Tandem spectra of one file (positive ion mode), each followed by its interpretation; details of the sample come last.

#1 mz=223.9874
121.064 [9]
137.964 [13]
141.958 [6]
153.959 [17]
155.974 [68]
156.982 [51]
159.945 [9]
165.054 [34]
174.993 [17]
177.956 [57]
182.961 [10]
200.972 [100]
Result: Likely inorganic or metal-containing ion. (p = 0.80). RT 867 s.

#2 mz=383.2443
57.070 [20] (C4H9+)
71.086 [29] (C5H11+)
89.060 [24] (C4H9O2+)
93.001 [34] (C2H5O2S+)
121.031 [43] (C4H9O2S+)
133.085 [11] (C6H13O3+)
165.057 [100] (C6H13O3S+)
183.068 [37] (C6H15O4S+)
209.083 [15] (C8H17O4S+ (C10H22O2 lost))
227.093 [27]
271.120 [92] (C10H23O6S+ (C8H16 lost))
277.182 [60]
321.208 [8] (C16H33O4S+ (C2H6O2 lost))
339.218 [8] (C16H35O5S+ (C2H4O lost))
383.244 [55] (precursor)
Result: Tentative composition C18H39O6S+. Possibly formed in the source. (p = 0.78). RT 917 s.

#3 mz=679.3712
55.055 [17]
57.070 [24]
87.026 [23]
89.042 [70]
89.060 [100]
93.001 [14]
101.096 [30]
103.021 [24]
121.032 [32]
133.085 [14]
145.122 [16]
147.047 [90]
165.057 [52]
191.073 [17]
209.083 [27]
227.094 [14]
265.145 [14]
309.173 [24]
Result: Low-mass fragments fit 145.122 C8H17O2+, 133.085 C6H13O3+, 101.096 C6H13O+, 89.060 C4H9O2+, 57.070 C4H9+, 55.055 C4H7+. Possible markers: 89.060 (polyethylene glycol unit). Formula: undetermined. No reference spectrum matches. RT 884 s.

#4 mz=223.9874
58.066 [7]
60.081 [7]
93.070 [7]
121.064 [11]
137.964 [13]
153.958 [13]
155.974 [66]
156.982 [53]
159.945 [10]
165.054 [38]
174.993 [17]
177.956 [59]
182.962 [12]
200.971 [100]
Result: Likely inorganic or metal-containing ion. (p = 0.80). RT 898 s.

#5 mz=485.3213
76.076 [7] (C3H10NO+)
116.107 [100] (C6H14NO+)
123.116 [18] (C9H15+)
142.122 [5] (C8H16NO+)
198.184 [4] (C12H24NO+)
485.320 [17] (precursor)
Result: Tentative composition C25H45N2O7+. (p = 0.76). RT 925 s.

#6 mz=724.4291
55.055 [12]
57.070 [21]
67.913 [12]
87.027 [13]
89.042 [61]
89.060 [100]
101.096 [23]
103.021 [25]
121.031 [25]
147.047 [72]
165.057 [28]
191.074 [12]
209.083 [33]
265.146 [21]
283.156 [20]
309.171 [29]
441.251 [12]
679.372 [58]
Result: Low-mass fragments fit 101.096 C6H13O+, 89.060 C4H9O2+, 57.070 C4H9+, 55.055 C4H7+. Possible markers: 89.060 (polyethylene glycol unit). Formula: undetermined. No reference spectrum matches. RT 883 s.

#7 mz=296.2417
59.050 [100] (C3H7O+)
67.915 [5]
117.091 [33] (C6H13O2+ (C8H21NO3 lost))
175.132 [6]
251.184 [14] (C12H27O5+ (C2H7N lost))
Result: C14H34NO5+; most likely C14H30O5 as [M+NH4]+. No structure assigned. (p = 0.70). RT 875 s.
Possible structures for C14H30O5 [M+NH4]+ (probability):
  CCOCC(C)OCC(C)OCC(C)OCC(C)O, p=27%
  2-[2-[2-(2-ethoxypropoxy)propoxy]propoxy]propan-1-ol, CCOC(C)COC(C)COC(C)COC(C)CO, p=8%
  CCOCCCOCCCOCCCOCCCO (in silico), p=3%
  other, p=62%

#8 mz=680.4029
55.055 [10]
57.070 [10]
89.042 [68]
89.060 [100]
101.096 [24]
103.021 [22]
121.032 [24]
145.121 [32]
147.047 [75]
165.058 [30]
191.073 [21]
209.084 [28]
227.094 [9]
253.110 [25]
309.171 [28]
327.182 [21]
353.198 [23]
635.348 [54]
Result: Losses from the precursor: C2H7N to 635.348. Low-mass fragments fit 101.096 C6H13O+, 89.060 C4H9O2+, 57.070 C4H9+. Possible markers: 89.060 (polyethylene glycol unit). Formula: undetermined. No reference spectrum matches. RT 885 s.

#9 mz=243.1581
67.912 [5]
81.070 [13] (C6H9+ (C7H14O4 lost))
83.086 [5] (C6H11+ (C7H12O4 lost))
95.086 [24] (C7H11+ (C6H12O4 lost))
105.070 [6] (C8H9+ (C5H14O4 lost))
119.085 [7] (C9H11+ (C4H12O4 lost))
123.080 [11] (C8H11O+ (C5H12O3 lost))
133.101 [13] (C10H13+ (C3H10O4 lost))
135.116 [6] (C10H15+ (C3H8O4 lost))
137.132 [16] (C10H17+ (C3H6O4 lost))
147.115 [5]
161.132 [97] (C12H17+ (CH6O4 lost))
171.116 [15] (C13H15+ (H8O4 lost))
179.142 [67] (C12H19O+ (CH2O2 + H2O lost))
189.126 [30] (C13H17O+ (3 H2O lost))
207.137 [21] (C13H19O2+ (2 H2O lost))
225.148 [15] (C13H21O3+ (H2O lost))
243.158 [100] (precursor)
Result: A weak lead: FA 13:2;O2, C13H22O4, [M+H]+. (p = 0.51). RT 898 s.

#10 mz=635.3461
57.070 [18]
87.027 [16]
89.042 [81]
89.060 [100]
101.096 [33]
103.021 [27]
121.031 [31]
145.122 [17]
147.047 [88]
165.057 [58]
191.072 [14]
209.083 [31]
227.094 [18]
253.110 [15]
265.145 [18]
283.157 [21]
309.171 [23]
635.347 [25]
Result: Low-mass fragments fit 145.122 C8H17O2+, 101.096 C6H13O+, 89.060 C4H9O2+, 57.070 C4H9+. Possible markers: 89.060 (polyethylene glycol unit). Formula: undetermined. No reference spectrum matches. RT 881 s.

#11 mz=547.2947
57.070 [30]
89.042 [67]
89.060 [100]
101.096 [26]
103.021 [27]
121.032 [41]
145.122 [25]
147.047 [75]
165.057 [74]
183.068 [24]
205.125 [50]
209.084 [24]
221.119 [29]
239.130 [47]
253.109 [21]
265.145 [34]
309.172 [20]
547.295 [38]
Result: Low-mass fragments fit 101.096 C6H13O+, 89.060 C4H9O2+, 57.070 C4H9+. Possible markers: 89.060 (polyethylene glycol unit). Formula: undetermined. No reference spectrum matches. RT 869 s.

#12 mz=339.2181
57.070 [9] (C4H9+)
71.086 [11] (C5H11+)
77.006 [5] (C2H5OS+)
89.060 [9] (C4H9O2+)
93.000 [15] (C2H5O2S+)
121.031 [22] (C4H9O2S+)
133.085 [4] (C6H13O3+)
139.042 [9] (C4H11O3S+)
165.057 [53] (C6H13O3S+ (C10H22O2 lost))
183.068 [12] (C6H15O4S+ (C10H20O lost))
227.094 [100] (C8H19O5S+ (C8H16 lost))
277.182 [10] (C14H29O3S+ (C2H6O2 lost))
339.218 [22] (precursor)
Result: C16H35O5S+; most likely C16H34O5S as [M+H]+. No structure assigned. (p = 0.72). RT 912 s.

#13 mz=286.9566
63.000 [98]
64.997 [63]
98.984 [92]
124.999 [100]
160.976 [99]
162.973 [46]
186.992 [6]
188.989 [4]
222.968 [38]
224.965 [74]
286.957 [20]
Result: [M+H]+ of C6H12Cl3O4P, probably Tris(2-chloroethyl) phosphate, O=P(OCCCl)(OCCCl)OCCCl. Likely class: Organic phosphoric acids and derivatives. The selected precursor is its M+2 isotope peak. (p = 0.88). RT 876 s.

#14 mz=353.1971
57.070 [5] (C4H9+)
71.086 [7] (C5H11+)
103.039 [5] (C4H7O3+)
121.032 [20] (C4H9O2S+)
165.057 [34] (C6H13O3S+ (C10H20O3 lost))
195.068 [100] (C7H15O4S+ (C9H18O2 lost))
241.073 [41]
277.182 [22] (C14H29O3S+ (C2H4O3 lost))
307.193 [15] (C15H31O4S+ (CH2O2 lost))
353.199 [6] (precursor)
Result: Tentative composition C16H33O6S+. (p = 0.51). RT 925 s.

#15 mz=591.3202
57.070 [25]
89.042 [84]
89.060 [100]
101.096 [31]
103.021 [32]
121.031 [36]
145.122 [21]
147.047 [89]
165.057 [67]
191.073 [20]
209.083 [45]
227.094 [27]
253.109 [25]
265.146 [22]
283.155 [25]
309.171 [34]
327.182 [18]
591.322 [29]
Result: Low-mass fragments fit 145.122 C8H17O2+, 101.096 C6H13O+, 89.060 C4H9O2+, 57.070 C4H9+. Possible markers: 89.060 (polyethylene glycol unit). Candidate ion formulas, none certain: C28H52N2O7PS+, score 0.28. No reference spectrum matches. RT 878 s.

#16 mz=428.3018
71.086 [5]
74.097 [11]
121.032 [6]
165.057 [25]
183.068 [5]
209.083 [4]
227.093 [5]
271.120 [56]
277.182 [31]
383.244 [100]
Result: Low-mass fragments fit 74.097 C4H12N+, 71.086 C5H11+. Formula: undetermined. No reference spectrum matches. RT 917 s.

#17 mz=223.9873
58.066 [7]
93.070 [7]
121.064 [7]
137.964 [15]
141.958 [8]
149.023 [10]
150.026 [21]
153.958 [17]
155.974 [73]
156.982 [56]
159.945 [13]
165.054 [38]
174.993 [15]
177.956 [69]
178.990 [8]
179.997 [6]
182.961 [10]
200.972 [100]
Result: Likely inorganic or metal-containing ion. (p = 0.80). RT 919 s.

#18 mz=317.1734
160.016 [12]
161.024 [50]
229.122 [5] (C10H22NaO2S+ (C4H8O2 lost))
317.174 [100] (precursor)
Result: Tentative composition C14H30NaO4S+. (p = 0.54). RT 911 s.

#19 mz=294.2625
57.070 [10] (C4H9+)
59.050 [100] (C3H7O+)
115.112 [19] (C7H15O+ (C8H21NO3 lost))
117.091 [7] (C6H13O2+ (C9H23NO2 lost))
173.153 [12]
Result: Tentative composition C15H36NO4+. (p = 0.60). RT 916 s.
Possible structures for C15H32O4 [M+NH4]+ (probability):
  1-[2-[2-(2-ethoxypropoxy)propoxy]propoxy]butane, CCCCOCC(C)OCC(C)OCC(C)OCC, p=17%
  CCCCOC(C)COC(C)COC(C)COCC, p=4%
  other, p=79%

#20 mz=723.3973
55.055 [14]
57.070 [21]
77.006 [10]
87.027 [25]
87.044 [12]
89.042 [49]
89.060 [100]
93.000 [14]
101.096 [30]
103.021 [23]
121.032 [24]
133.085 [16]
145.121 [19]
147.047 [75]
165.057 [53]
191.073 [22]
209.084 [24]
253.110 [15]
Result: Low-mass fragments fit 133.085 C6H13O3+, 101.096 C6H13O+, 89.060 C4H9O2+, 87.044 C4H7O2+, 57.070 C4H9+, 55.055 C4H7+. Possible markers: 133.085 (polyethylene glycol unit), 89.060 (polyethylene glycol unit). Formula: undetermined. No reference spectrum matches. RT 890 s.

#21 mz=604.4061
57.070 [28] (C4H9+)
67.918 [7]
71.086 [37] (C5H11+)
78.936 [5]
89.060 [45] (C4H9O2+)
93.001 [10] (C2H5O2S+)
121.032 [24] (C4H9O2S+)
133.086 [7] (C6H13O3+)
165.057 [11] (C6H13O3S+)
183.068 [8] (C6H15O4S+)
227.093 [8]
277.182 [100] (C20H23N+•)
278.185 [8]
321.208 [21]
365.232 [6]
453.455 [5]
559.346 [29]
574.755 [5]
Result: Tentative composition C28H62NO10S+. A better scan would help confirm this. (p = 0.66). RT 924 s.

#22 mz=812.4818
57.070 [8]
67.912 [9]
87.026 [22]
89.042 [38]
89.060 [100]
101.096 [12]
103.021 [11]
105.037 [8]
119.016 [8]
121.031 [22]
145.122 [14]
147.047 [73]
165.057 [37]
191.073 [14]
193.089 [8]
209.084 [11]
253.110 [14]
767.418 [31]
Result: Low-mass fragments fit 145.122 C8H17O2+, 101.096 C6H13O+, 89.060 C4H9O2+. Possible markers: 89.060 (polyethylene glycol unit). Formula: undetermined. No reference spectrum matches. RT 892 s.

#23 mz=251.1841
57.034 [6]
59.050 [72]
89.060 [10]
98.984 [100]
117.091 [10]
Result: Ion formula C12H27O5+; adduct and structure open. Some main peaks are unassigned, so the spectrum may be mixed. RT 876 s.

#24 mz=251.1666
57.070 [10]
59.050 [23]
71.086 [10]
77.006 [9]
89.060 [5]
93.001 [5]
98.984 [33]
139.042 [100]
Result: Low-mass fragments fit 71.086 C5H11+, 59.050 C3H7O+. Formula: undetermined. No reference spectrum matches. RT 901 s.

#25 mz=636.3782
55.055 [19] (C4H7+)
57.070 [18] (C4H9+)
89.042 [68]
89.060 [100] (C4H9O2+)
101.096 [30] (C6H13O+)
103.021 [28]
121.031 [33]
145.122 [19] (C8H17O2+)
147.047 [76]
148.050 [16]
165.058 [43] (C12H7N+•)
209.084 [37] (C14H11NO+•)
227.094 [19] (C14H13NO2+•)
265.147 [15] (C18H19NO+•)
283.155 [18] (C18H21NO2+•)
309.172 [21] (C20H23NO2+•)
350.233 [18]
591.318 [44]
Result: Tentative composition C27H58NO15+. The call may need more than this one scan. (p = 0.54). RT 882 s.

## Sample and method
Organism: Aquimarina amphilecti
MS platform: Q Exactive Plus
Preparation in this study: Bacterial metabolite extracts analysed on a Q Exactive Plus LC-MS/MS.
Study design: Metabolite extracts of marine bacterial isolates from the Wadden Sea were submitted as reference data for microbeMASST. Each run is a different bacterial isolate, with no treatment comparison.
Material: bacterial metabolite extract
Setting: Wadden Sea isolate
Project: microbeMASST submission MPI Bremen
Tags: Bacteria, Metabolite extract
Repository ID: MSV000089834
